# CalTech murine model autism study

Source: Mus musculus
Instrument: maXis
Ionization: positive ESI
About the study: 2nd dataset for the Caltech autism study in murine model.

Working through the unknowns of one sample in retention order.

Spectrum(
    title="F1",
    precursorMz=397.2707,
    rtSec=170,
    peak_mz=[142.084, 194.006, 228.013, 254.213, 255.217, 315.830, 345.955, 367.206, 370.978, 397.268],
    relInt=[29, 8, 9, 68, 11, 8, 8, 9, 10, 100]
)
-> Best ion formula, uncertain: C21H37N2O5+. This scan alone may not settle the call.

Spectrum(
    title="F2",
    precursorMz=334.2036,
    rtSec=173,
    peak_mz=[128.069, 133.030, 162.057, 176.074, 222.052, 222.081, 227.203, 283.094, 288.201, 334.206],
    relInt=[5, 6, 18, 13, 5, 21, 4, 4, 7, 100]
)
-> Ion formula C16H32NO4S+; adduct and structure open. This scan alone may not settle the call.

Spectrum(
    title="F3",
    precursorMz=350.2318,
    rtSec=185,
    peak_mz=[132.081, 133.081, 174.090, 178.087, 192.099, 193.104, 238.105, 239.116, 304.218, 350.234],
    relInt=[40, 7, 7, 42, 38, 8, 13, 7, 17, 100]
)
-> Ion C20H32NO4+, likely [M+H]+ of C20H31NO4; structure open.

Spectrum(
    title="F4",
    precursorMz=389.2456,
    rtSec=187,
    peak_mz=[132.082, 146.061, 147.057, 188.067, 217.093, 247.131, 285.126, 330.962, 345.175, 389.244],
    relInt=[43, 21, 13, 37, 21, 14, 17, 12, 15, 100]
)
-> Best ion formula, uncertain: C22H33N2O4+. This scan alone may not settle the call. Much of the strong signal is not assigned to this ion.

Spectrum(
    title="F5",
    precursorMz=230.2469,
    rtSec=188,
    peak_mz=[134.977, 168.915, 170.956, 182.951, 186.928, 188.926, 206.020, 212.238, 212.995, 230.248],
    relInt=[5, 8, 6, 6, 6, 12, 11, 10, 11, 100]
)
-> Best ion formula, uncertain: C14H32NO+. This scan alone may not settle the call.

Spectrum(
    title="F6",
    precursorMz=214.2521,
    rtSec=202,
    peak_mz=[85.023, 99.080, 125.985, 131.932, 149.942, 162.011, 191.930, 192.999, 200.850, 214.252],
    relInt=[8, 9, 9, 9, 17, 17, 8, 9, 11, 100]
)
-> Best ion formula, uncertain: C14H32N+. This scan alone may not settle the call.

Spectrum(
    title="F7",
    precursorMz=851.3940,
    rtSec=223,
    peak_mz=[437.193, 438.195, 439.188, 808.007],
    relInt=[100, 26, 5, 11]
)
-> Best ion formula, uncertain: C48H60NaO12+. (p = 0.79)

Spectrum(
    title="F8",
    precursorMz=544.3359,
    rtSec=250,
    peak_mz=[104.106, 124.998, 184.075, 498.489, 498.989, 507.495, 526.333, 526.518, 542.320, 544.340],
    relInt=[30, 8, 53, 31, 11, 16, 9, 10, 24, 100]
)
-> Ion formula C28H51NO7P+; adduct and structure open. This scan alone may not settle the call.

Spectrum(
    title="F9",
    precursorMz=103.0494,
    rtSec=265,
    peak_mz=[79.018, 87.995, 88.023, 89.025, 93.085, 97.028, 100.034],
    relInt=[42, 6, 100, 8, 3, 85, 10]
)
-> Best ion formula, uncertain: C3H7N2O2+. This scan alone may not settle the call. Much of the strong signal is not assigned to this ion.

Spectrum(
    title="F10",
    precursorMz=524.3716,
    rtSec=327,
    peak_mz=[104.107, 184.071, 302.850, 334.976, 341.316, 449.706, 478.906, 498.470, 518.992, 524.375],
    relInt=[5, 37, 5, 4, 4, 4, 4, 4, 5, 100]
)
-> Best ion formula, uncertain: C26H55NO7P+.

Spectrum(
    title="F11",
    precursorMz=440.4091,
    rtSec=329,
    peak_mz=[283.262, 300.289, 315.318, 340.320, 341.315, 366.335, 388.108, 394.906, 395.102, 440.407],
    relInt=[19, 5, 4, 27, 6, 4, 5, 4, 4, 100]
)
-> Best ion formula, uncertain: C27H54NO3+. (p = 0.60).
Assigned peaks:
- m/z 283.262 C18H35O2+
- m/z 300.289 C18H38NO2+
- m/z 340.320 C21H42NO2+
- m/z 366.335 C23H44NO2+ (loss of C4H10O)
- m/z 440.407 C27H54NO3+ precursor

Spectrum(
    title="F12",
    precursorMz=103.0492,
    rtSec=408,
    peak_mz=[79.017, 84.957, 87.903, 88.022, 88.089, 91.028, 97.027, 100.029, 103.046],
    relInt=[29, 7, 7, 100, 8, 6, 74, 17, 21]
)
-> Best ion formula, uncertain: C3H7N2O2+. This scan alone may not settle the call. Much of the strong signal is not assigned to this ion.

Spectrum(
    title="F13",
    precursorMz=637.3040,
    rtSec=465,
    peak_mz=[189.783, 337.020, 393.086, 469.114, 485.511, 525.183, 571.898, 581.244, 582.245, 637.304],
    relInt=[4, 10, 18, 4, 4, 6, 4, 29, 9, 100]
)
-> Best ion formula, uncertain: C23H46N6NaO13+.

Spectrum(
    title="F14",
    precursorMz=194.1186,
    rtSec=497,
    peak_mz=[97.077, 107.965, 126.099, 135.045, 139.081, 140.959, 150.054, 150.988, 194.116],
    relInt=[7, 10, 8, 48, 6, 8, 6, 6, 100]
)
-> Ion C11H16NO2+, likely [M+H]+ of C11H15NO2; structure open. This scan alone may not settle the call. (p = 0.79).
Assigned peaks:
- m/z 135.045 C8H7O2+ (loss of C3H9N)
- m/z 150.054 C8H8NO2+ (loss of C3H8)
- m/z 194.116 C11H16NO2+ precursor

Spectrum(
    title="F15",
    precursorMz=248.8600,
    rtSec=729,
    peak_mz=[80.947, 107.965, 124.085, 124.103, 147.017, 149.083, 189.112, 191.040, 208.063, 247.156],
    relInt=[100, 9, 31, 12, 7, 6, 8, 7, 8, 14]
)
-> Likely inorganic or metal-containing ion. (p = 0.80)

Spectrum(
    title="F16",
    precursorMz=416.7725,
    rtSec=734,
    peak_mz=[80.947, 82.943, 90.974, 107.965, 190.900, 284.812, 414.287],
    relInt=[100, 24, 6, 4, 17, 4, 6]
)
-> Likely inorganic or metal-containing ion. (p = 0.80)

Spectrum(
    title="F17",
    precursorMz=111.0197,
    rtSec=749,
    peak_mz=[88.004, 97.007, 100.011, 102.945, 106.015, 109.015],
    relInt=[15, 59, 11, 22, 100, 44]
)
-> Ion formula C2H8O3P+; adduct and structure open. This scan alone may not settle the call. Much of the strong signal is not assigned to this ion.

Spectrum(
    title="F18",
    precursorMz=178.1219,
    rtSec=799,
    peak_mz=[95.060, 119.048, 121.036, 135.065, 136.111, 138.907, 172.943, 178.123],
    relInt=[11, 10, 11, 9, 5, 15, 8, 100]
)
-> Best ion formula, uncertain: C11H16NO+. This scan alone may not settle the call.

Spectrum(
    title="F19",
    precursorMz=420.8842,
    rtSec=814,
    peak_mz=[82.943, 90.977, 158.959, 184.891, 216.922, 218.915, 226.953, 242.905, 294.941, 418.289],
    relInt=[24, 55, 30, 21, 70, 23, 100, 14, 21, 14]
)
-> Likely inorganic or metal-containing ion. This scan alone may not settle the call. (p = 0.72)

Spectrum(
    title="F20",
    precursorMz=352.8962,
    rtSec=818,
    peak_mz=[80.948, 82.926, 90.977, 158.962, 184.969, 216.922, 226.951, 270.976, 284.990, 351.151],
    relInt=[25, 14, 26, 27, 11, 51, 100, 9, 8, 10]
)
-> Likely inorganic or metal-containing ion. (p = 0.80)

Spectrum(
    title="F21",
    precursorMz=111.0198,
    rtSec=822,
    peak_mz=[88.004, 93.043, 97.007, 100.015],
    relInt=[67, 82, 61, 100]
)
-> Best ion formula, uncertain: C2H8O3P+. This scan alone may not settle the call.

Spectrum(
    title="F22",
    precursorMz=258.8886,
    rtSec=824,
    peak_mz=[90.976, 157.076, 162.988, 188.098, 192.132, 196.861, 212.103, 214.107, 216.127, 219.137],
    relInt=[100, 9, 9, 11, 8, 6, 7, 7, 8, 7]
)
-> Likely inorganic or metal-containing ion. This scan alone may not settle the call. (p = 0.74)

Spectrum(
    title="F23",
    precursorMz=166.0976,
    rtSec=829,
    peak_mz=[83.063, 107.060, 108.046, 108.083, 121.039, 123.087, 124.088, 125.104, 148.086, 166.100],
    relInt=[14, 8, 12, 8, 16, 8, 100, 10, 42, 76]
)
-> Mass differences fit H2O to 148.086, C2H2O to 124.088, C2H7N to 121.039. Tentative formulas, best first: C8H12N3O+, score 0.88. If right, neutral C8H11N3O, [M+H]+. Assuming C8H12N3O+: fragments: 148.086 C8H10N3+, 124.088 C6H10N3+, 121.039 C6H5N2O+, 107.060 C6H7N2+.

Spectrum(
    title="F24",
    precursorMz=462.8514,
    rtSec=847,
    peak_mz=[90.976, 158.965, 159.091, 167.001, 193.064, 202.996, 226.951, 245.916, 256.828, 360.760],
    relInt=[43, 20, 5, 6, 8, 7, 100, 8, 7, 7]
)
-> Likely inorganic or metal-containing ion. This scan alone may not settle the call. (p = 0.72)

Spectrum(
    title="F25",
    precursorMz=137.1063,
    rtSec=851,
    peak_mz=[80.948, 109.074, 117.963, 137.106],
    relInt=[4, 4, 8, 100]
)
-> Ion formula C8H13N2+; adduct and structure open. This scan alone may not settle the call.

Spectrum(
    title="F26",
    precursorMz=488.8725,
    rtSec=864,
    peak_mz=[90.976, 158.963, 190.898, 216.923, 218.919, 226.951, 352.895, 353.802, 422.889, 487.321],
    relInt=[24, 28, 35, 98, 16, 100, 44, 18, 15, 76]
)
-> Likely inorganic or metal-containing ion. This scan alone may not settle the call. (p = 0.59)

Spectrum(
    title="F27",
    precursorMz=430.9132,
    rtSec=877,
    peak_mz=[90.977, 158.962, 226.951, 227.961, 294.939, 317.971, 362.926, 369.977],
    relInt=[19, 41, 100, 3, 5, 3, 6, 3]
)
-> Likely inorganic or metal-containing ion. (p = 0.80)

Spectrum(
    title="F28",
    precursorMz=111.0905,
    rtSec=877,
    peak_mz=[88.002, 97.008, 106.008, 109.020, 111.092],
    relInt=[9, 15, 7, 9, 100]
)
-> Best ion formula, uncertain: C6H11N2+. This scan alone may not settle the call.

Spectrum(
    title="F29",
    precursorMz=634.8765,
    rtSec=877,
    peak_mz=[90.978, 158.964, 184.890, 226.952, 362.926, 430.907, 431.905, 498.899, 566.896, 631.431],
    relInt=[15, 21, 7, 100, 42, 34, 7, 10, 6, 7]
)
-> Likely inorganic or metal-containing ion. (p = 0.80)

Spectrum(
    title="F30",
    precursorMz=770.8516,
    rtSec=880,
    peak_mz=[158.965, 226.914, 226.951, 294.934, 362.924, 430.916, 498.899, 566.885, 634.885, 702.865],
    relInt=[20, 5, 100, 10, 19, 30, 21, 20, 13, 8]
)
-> Reads as salt cluster ion (C11H7O18F6Na10+). (p = 0.90)

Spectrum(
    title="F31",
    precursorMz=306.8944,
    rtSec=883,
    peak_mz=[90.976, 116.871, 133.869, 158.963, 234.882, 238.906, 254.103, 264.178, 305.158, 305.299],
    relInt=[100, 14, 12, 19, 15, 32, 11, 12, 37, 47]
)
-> Likely inorganic or metal-containing ion. (p = 0.80)

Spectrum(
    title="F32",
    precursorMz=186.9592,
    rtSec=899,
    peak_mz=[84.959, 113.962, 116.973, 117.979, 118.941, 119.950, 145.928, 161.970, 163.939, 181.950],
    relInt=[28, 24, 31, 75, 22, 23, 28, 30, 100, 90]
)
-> Likely inorganic or metal-containing ion. (p = 0.80)

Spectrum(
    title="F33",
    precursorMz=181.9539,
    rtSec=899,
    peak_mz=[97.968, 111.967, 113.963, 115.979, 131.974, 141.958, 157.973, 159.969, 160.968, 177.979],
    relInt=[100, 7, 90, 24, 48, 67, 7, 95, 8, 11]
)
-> Likely inorganic or metal-containing ion. (p = 0.80)
